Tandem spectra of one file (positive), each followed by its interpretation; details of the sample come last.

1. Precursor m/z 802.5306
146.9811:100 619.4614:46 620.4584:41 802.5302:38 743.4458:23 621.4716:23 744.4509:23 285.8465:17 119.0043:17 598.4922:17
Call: A weak lead: PC 36:5, C44H78NO8P, [M+Na]+. A better scan would help confirm this. It comes off at 647 s.
Assigned peaks: 146.9811 = C2H5NaO4P+; 744.4509 = C40H68NNaO8P+; 802.5302 = C44H78NNaO8P+ precursor

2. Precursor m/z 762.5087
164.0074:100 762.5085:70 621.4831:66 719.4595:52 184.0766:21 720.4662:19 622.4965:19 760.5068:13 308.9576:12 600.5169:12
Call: Ion formula probably C41H74NNaO8P+. A better scan would help confirm this. It comes off at 648 s.
Assigned peaks: 164.0074 = C2H8NNaO4P+; 184.0766 = C12H10NO+; 621.4831 = C39H66NaO4+; 719.4595 = C39H69NaO8P+; 762.5085 = C41H74NNaO8P+ precursor

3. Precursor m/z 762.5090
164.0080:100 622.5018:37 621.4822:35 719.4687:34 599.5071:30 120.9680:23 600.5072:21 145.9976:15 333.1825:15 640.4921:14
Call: Ion formula probably C41H74NNaO8P+. A better scan would help confirm this. It comes off at 655 s.
Assigned peaks: 120.9680 = C2H2O4P+; 145.9976 = C2H6NNaO3P+; 164.0080 = C2H8NNaO4P+; 599.5071 = C39H67O4+; 621.4822 = C39H66NaO4+

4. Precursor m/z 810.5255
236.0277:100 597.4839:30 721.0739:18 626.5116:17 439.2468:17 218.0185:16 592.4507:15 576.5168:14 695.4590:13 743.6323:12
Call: Ion formula probably C42H78NNaO10P+. It comes off at 660 s.
Assigned peaks: 218.0185 = C5H10NNaO5P+

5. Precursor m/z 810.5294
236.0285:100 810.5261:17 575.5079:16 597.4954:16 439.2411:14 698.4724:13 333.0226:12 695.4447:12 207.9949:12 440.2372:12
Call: Ion formula probably C42H78NNaO10P+. A better scan would help confirm this. It comes off at 664 s.
Assigned peaks: 236.0285 = C5H12NNaO6P+; 810.5261 = C42H78NNaO10P+ precursor

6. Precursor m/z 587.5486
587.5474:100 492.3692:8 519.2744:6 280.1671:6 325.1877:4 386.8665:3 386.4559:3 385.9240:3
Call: Composition C36H72N2NaO2+; not identified further. Another ion of the same compound would help confirm this. It comes off at 687 s.

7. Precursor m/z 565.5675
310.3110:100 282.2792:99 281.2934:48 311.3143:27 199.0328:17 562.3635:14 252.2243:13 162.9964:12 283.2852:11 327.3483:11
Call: Tentatively N-[2-(hexadecanoylamino)ethyl]octadecanamide, CCCCCCCCCCCCCCCCCC(=O)NCCNC(=O)CCCCCCCCCCCCCCC or a related isomer (C36H72N2O2, [M+H]+). A better scan would help confirm this. It comes off at 688 s.
Assigned peaks: 281.2934 = C18H37N2+; 282.2792 = C18H36NO+; 310.3110 = C20H40NO+
Possible structures for C36H72N2O2 [M+H]+ (probability): 0.69 N-[2-(hexadecanoylamino)ethyl]octadecanamide, CCCCCCCCCCCCCCCCCC(=O)NCCNC(=O)CCCCCCCCCCCCCCC; 0.31 not listed

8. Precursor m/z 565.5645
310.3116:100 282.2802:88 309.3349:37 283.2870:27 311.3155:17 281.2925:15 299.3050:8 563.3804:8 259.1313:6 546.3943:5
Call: [M+H]+ of C36H72N2O2; probably N-[2-(hexadecanoylamino)ethyl]octadecanamide, CCCCCCCCCCCCCCCCCC(=O)NCCNC(=O)CCCCCCCCCCCCCCC or a near isomer. It comes off at 688 s.
Assigned peaks: 281.2925 = C18H37N2+; 282.2802 = C18H36NO+; 299.3050 = C18H39N2O+; 310.3116 = C20H40NO+
Possible structures for C36H72N2O2 [M+H]+ (probability): 0.70 N-[2-(hexadecanoylamino)ethyl]octadecanamide, CCCCCCCCCCCCCCCCCC(=O)NCCNC(=O)CCCCCCCCCCCCCCC; 0.30 not listed

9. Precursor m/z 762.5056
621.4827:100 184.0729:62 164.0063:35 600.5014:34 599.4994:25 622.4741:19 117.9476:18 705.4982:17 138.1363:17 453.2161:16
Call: Ion formula probably C43H73NO8P+. It comes off at 719 s.

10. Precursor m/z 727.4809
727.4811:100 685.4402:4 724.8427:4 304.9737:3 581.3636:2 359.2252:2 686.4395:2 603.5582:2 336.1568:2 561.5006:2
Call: Ion formula probably C45H69NaO4P+. Another ion of the same compound would help confirm this. It comes off at 720 s.

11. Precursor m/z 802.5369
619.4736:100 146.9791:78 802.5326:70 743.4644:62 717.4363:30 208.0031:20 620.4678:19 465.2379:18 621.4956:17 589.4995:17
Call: A weak lead: PC 38:8, C46H76NO8P, [M+H]+. It comes off at 731 s.
Assigned peaks: 465.2379 = C25H38O6P+; 743.4644 = C43H68O8P+; 802.5326 = C46H77NO8P+ precursor

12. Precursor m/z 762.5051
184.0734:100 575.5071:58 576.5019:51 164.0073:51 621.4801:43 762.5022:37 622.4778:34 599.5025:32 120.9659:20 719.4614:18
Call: Ion formula probably C41H74NNaO8P+. Likely class: Glycerophospholipids. It comes off at 732 s.
Assigned peaks: 164.0073 = C2H8NNaO4P+; 719.4614 = C39H69NaO8P+; 762.5022 = C41H74NNaO8P+ precursor

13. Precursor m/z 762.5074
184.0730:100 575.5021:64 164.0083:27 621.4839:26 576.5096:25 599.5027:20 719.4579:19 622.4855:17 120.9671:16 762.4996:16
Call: Ion formula probably C41H74NNaO8P+. Likely class: Glycerophospholipids. It comes off at 733 s.
Assigned peaks: 120.9671 = C2H2O4P+; 164.0083 = C2H8NNaO4P+; 621.4839 = C39H66NaO4+; 719.4579 = C39H69NaO8P+; 762.4996 = C41H74NNaO8P+ precursor

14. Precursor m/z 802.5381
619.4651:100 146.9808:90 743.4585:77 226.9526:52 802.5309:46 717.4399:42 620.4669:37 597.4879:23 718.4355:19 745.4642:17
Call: A weak lead: PC 38:8, C46H76NO8P, [M+H]+. It comes off at 734 s.
Assigned peaks: 743.4585 = C43H68O8P+; 802.5309 = C46H77NO8P+ precursor

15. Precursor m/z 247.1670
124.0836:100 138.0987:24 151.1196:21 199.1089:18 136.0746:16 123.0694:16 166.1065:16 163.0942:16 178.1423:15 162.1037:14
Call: Composition C12H19N6+; not identified further. A better scan would help confirm this. Some main peaks are unassigned, so the spectrum may be mixed. It comes off at 738 s.

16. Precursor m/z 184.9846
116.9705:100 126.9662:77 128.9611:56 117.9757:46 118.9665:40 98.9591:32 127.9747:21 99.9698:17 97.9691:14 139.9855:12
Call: Likely inorganic or metal-containing ion. It comes off at 741 s.

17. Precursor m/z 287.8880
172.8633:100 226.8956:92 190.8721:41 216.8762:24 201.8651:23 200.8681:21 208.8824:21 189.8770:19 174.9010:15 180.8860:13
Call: Ion formula probably C4H5Cl2KNO5S+. A better scan would help confirm this. It comes off at 751 s.
Assigned peaks: 172.8633 = Cl2KO2S+; 180.8860 = C2Cl2KO3+

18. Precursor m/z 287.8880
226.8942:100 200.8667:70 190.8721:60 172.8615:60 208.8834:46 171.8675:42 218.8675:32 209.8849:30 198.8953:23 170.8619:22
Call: Ion formula probably C4H5Cl2KNO5S+. A better scan would help confirm this. Some main peaks are unassigned, so the spectrum may be mixed. It comes off at 752 s.

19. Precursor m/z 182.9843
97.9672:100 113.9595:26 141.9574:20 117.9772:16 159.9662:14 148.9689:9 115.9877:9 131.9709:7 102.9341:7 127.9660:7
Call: Likely inorganic or metal-containing ion. It comes off at 770 s.

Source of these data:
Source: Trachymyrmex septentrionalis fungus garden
Acquired on: maXis
Material: fungus garden
Extract: dichloromethane-methanol 2:1
Method: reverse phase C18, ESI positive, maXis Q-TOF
Latitude and longitude as deposited: 33.08 N, 81.77 W
Project: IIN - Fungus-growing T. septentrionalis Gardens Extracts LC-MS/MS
